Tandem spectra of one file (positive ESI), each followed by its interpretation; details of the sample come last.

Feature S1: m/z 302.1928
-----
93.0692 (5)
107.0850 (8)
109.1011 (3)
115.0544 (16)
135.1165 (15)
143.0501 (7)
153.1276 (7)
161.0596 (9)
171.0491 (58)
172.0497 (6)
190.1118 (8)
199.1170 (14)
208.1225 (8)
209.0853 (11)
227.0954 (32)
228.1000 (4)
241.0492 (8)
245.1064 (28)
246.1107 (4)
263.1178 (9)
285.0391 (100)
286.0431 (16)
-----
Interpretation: Fragments with one fitting formula: 135.1165 C10H15+, 115.0544 C9H7+, 107.0850 C8H11+. Formula: undetermined. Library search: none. RT 51 s.

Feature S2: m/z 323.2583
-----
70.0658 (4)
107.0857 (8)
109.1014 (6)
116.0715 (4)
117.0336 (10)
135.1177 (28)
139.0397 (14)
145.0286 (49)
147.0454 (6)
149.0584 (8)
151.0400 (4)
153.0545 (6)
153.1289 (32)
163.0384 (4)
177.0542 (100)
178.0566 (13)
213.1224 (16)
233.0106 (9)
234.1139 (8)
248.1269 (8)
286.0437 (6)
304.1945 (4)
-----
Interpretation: Ion formula C20H35O3+; adduct and structure open. RT 52 s.

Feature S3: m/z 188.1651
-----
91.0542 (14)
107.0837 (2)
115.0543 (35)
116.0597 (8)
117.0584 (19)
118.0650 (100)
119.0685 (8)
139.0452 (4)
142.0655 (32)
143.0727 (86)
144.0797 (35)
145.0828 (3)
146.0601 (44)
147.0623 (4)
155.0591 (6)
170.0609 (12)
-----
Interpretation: Formula: undetermined. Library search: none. RT 52 s.

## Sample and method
Source given for the study: food metagenome
MS platform: maXis
Method: dilution 1x
Material: mold of outer skin of polluted orange
Extract: ethanol
Study: GFOP - Food - Plate16 fruit/veg
Accession: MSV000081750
